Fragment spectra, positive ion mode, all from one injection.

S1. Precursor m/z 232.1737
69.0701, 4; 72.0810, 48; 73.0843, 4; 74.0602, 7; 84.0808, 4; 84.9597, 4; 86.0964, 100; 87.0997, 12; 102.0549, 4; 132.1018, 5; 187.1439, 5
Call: [M+H]+ of C11H22N2O3; a weak lead is ValylIsoleucine, CCC(C)C(NC(=O)C(N)C(C)C)C(=O)O or something close to it. Class: Carboxylic acids and derivatives. What was isolated is the M+1 isotope of that ion. Estimated probability 0.51. Retention time: 0.8 min.

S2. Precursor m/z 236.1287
55.9349, 15; 56.9652, 10; 72.0810, 15 C4H10N+; 81.0700, 32 C6H9+; 84.9597, 8; 86.0965, 11 C5H12N+; 99.0804, 20 C6H11O+; 100.0756, 8 C5H10NO+; 103.0388, 11 C4H7O3+; 110.0307, 8; 119.0358, 21 C7H5NO+•; 119.0728, 8; 120.0808, 38 C8H10N+; 127.0754, 13 C7H11O2+; 132.0807, 100 C9H10N+; 139.0513, 11; 164.0589, 11; 165.1022, 10; 166.0863, 31 C9H12NO2+ (loss of C4H6O); 173.0646, 14; 178.0862, 41 C10H12NO2+ (loss of C3H6O); 183.9121, 13; 190.1221, 44 C12H16NO+ (loss of CH2O2); 201.0432, 21; 201.9225, 14; 213.9226, 45; 219.0527, 8; 236.1264, 16 C13H18NO3+ precursor
Call: Ion formula probably C13H18NO3+. Estimated probability 0.53. Retention time: 0.8 min.

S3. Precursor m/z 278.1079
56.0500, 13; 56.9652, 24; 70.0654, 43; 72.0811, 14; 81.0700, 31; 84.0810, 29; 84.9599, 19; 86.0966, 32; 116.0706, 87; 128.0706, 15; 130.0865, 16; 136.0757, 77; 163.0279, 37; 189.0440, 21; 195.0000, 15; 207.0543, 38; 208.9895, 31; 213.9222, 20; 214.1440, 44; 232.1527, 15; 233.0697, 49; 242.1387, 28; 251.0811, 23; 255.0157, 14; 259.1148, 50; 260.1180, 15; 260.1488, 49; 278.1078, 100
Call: Low-mass fragments fit 84.0810 C5H10N+, 72.0811 C4H10N+, 70.0654 C4H8N+, 56.0500 C3H6N+. Commonly read as 84.0810 (lysine or pipecolate immonium), 70.0654 (proline immonium), though other structures fit. Formula: undetermined. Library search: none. Retention time: 0.8 min.

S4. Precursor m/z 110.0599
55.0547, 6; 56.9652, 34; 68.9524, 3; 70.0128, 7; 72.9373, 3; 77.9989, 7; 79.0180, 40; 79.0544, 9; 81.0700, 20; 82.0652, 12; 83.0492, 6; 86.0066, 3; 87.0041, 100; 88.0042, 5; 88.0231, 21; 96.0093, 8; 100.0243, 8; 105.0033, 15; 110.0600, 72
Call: Ion formula probably C6H8NO+. A better scan would help confirm this. Some main peaks are unassigned, so the spectrum may be mixed. Retention time: 0.8 min.

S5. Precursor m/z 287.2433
70.0654, 8 C4H8N+; 72.0810, 9 C4H10N+; 84.0808, 4; 86.0964, 5 C5H12N+; 89.0598, 5; 100.0757, 100 C5H10NO+ (piece *CCCNC(C)=O); 116.0706, 5 C5H10NO2+; 143.1178, 7 C7H15N2O+ (piece *CCNCCCNC(C)=O); 144.1019, 6 C7H14NO2+; 144.1383, 6 C8H18NO+; 171.1492, 91 C9H19N2O+ (piece *CCCCNCCCNC(C)=O); 172.1528, 4; 201.0434, 3; 241.1543, 5; 265.0415, 5; 269.2329, 5 C14H29N4O+ (loss of H2O); 287.2436, 24 C14H31N4O2+ precursor
Call: Likely N1,N12-Diacetylspermine, CC(=O)NCCCNCCCCNCCCNC(C)=O (C14H30N4O2, [M+H]+). Class: Carboximidic acids and derivatives. Estimated probability 0.71. Retention time: 0.8 min.
Structure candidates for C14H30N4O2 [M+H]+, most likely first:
  N1,N12-Diacetylspermine, CC(=O)NCCCNCCCCNCCCNC(C)=O 0.71
  something else 0.29

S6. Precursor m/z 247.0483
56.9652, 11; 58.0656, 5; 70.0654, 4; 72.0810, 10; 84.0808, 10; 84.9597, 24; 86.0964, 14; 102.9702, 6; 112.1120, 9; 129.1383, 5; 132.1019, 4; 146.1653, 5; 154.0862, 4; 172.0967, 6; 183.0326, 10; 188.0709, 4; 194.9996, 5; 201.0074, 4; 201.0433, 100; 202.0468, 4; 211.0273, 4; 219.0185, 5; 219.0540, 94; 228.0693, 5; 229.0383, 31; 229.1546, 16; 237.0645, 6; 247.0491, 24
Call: Precursor loses H2O to 229.0383, CO to 219.0540, CH2O2 to 201.0433. Low-mass fragments fit 84.0808 C5H10N+, 72.0810 C4H10N+, 58.0656 C3H8N+. Candidate ion formulas, none certain: C9H12ClN2O4+ 0.22; C8H12N2O5P+ 0.14. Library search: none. Retention time: 0.8 min.

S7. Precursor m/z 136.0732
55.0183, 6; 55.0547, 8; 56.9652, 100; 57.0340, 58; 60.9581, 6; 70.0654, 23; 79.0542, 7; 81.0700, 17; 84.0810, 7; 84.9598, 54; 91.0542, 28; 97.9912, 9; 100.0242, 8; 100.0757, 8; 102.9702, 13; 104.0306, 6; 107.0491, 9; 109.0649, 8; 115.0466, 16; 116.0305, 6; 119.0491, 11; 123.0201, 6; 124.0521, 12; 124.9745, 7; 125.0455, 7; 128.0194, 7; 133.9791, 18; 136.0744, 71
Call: Composition C6H11NNaO+; not identified further. Another ion of the same compound would help confirm this. Retention time: 0.9 min.

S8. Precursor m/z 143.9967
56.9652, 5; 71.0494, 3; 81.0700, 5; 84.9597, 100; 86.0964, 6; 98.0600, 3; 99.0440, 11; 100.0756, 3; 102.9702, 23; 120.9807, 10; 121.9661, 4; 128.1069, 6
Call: Formula: undetermined. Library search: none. Retention time: 0.9 min.

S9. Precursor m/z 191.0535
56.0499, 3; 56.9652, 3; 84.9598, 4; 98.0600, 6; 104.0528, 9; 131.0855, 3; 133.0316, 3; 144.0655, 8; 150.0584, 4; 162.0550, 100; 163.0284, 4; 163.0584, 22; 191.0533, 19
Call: Likely Kynurenic acid, O=C(O)c1cc(=O)c2ccccc2[nH]1 (C10H7NO3, [M+H]+). What was isolated is the M+1 isotope of that ion. Estimated probability 0.71. Retention time: 0.9 min.

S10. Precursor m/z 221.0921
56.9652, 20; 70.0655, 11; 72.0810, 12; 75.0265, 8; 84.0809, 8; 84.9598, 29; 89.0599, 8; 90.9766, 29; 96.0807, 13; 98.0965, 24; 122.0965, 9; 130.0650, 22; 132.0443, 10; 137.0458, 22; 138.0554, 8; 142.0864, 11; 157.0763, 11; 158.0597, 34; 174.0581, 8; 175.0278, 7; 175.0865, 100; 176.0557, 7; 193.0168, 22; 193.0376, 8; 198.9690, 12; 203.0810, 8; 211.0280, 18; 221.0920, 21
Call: C11H13N2O3+; most likely C11H12N2O3 as [M+H]+. No structure assigned. Retention time: 0.9 min.

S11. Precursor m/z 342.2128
70.0654, 11; 72.0810, 8; 84.0808, 9; 85.0285, 12 C4H5O2+; 86.0965, 14; 87.0442, 33 C4H7O2+; 89.0597, 70 C4H9O2+; 103.0390, 100 C4H7O3+; 103.0757, 7 C5H11O2+; 110.0714, 9; 116.0704, 7; 131.0703, 18 C6H11O3+; 133.0859, 42; 147.0650, 12 C6H11O4+; 163.1227, 19; 175.0969, 11 C8H15O4+; 177.1125, 12 C8H17O4+; 191.0911, 6; 216.0543, 7; 226.1071, 6 C11H16NO4+; 234.0654, 8; 237.1575, 6; 251.1494, 8 C11H23O6+ (loss of C3H9NO2); 269.1588, 6 C11H25O7+ (loss of C3H7NO); 296.1961, 16; 297.1532, 31 C12H25O8+ (loss of C2H7N); 306.1808, 5; 323.1217, 7
Call: C14H32NO8+; most likely C14H28O8 as [M+NH4]+. No structure assigned. A better scan would help confirm this. Estimated probability 0.70. Retention time: 0.9 min.

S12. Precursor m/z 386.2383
70.0654, 44; 72.0810, 17; 84.0809, 19; 86.0965, 29; 87.0440, 31 C4H7O2+; 89.0597, 60 C4H9O2+; 97.0285, 10 C5H5O2+; 97.0646, 10 C6H9O+; 103.0389, 100 C4H7O3+; 109.0648, 10 C7H9O+; 114.0914, 10; 116.0705, 16; 130.0652, 13; 130.0860, 14; 131.0699, 17 C6H11O3+; 133.0859, 61; 144.1023, 10; 147.0654, 13 C6H11O4+; 177.1118, 11 C8H17O4+; 187.1079, 30; 192.0658, 10 C10H10NO3+; 203.1027, 12; 215.1391, 7; 244.1654, 11; 256.1298, 12 C13H20O5+•; 341.1814, 37 C14H29O9+ (loss of C2H7N); 359.1364, 27; 386.2334, 12
Call: Composition C16H36NO9+; not identified further. A better scan would help confirm this. Estimated probability 0.92. Retention time: 0.9 min.

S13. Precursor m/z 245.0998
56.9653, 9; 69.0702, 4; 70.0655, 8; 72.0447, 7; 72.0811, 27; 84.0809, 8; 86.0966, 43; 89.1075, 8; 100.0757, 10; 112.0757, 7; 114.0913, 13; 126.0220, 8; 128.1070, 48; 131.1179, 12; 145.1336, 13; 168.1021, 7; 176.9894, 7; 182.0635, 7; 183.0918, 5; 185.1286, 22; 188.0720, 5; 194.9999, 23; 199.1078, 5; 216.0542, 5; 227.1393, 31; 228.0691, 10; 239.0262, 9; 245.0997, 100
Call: Low-mass fragments fit 114.0913 C6H12NO+, 112.0757 C6H10NO+, 100.0757 C5H10NO+, 89.1075 C4H13N2+, 86.0966 C5H12N+, 84.0809 C5H10N+, 72.0811 C4H10N+, 72.0447 C3H6NO+, 70.0655 C4H8N+, 69.0702 C5H9+. Commonly read as 86.0966 (leucine or isoleucine immonium), 84.0809 (lysine or pipecolate immonium), 70.0655 (proline immonium), though other structures fit. Formula: undetermined. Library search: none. Retention time: 0.9 min.

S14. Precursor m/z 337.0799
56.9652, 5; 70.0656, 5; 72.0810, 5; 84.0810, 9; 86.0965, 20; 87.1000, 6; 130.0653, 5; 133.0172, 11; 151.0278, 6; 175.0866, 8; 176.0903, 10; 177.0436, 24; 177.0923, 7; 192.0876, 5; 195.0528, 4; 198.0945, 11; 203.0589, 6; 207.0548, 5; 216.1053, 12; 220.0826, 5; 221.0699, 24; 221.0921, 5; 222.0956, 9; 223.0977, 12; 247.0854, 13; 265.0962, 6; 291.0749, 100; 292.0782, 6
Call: Reads as metal adduct ion. Estimated probability 0.57. Retention time: 0.9 min.

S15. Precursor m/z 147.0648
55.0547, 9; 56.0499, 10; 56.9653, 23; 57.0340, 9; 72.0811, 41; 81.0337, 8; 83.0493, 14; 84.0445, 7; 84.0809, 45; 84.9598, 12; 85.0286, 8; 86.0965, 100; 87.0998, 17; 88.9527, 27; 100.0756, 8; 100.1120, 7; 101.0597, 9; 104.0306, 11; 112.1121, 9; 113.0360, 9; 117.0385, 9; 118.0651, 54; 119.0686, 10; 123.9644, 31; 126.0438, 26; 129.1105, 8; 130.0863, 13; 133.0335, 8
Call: Precursor loses CH2O2 + H2O to 83.0493. Low-mass fragments fit 101.0597 C5H9O2+, 85.0286 C4H5O2+, 84.0809 C5H10N+, 84.0445 C4H6NO+, 83.0493 C5H7O+, 81.0337 C5H5O+, 57.0340 C3H5O+, 56.0499 C3H6N+, 55.0547 C4H7+. Commonly read as 84.0809 (lysine or pipecolate immonium), though other structures fit. Formula: undetermined. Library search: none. Retention time: 0.9 min.

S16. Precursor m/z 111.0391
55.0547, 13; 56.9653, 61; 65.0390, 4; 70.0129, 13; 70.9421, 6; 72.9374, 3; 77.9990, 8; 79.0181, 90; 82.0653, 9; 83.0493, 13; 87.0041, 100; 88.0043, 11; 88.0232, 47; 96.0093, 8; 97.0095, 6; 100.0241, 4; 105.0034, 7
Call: Formula: undetermined. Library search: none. Retention time: 0.9 min.

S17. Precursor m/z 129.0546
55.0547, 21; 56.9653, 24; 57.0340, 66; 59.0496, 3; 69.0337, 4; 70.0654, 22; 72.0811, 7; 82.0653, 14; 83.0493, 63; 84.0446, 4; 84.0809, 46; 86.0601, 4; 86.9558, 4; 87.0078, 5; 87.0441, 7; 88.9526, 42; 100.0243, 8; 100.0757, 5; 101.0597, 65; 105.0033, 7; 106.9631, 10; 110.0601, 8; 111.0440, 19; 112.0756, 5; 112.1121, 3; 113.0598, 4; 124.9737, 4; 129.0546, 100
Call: Precursor loses H2O to 111.0440, CO to 101.0597, CH2O2 to 83.0493, C2H2O3 to 55.0547. Low-mass fragments fit 113.0598 C6H9O2+, 111.0440 C6H7O2+, 101.0597 C5H9O2+, 87.0441 C4H7O2+, 87.0078 C3H3O3+, 84.0446 C4H6NO+, 83.0493 C5H7O+, 69.0337 C4H5O+, 59.0496 C3H7O+, 57.0340 C3H5O+, 55.0547 C4H7+. Formula: undetermined. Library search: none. Retention time: 0.9 min.

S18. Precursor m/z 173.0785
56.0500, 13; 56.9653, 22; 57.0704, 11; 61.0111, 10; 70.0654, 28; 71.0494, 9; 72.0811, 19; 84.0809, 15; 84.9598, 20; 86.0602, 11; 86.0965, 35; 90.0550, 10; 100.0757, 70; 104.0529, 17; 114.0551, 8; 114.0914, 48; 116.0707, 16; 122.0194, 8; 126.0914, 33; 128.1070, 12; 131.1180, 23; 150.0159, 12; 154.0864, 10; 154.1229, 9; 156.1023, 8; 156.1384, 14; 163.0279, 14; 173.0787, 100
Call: Low-mass fragments fit 116.0707 C5H10NO2+, 114.0551 C5H8NO2+, 100.0757 C5H10NO+, 70.0654 C4H8N+, 57.0704 C4H9+, 56.0500 C3H6N+. Commonly read as 70.0654 (proline immonium), though other structures fit. Formula: undetermined. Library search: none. Retention time: 1.0 min.

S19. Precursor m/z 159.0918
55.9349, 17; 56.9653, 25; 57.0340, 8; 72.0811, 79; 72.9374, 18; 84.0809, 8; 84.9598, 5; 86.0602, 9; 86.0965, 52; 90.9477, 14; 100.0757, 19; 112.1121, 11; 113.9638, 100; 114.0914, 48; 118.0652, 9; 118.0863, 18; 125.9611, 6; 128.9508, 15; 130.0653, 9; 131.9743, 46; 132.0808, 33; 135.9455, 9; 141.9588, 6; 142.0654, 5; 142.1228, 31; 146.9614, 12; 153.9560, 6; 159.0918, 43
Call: Ion formula probably C10H11N2+. Some main peaks are unassigned, so the spectrum may be mixed. Retention time: 1.0 min.

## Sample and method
Organism or sample type: Homo sapiens
Mass spectrometer: Q Exactive
Study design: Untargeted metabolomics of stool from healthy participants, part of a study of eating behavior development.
Method: C18 RP-UHPLC, Q Exactive, positive mode
Extract: ethanol-water (9:1)
Material: stool
Clinical group: healthy
Data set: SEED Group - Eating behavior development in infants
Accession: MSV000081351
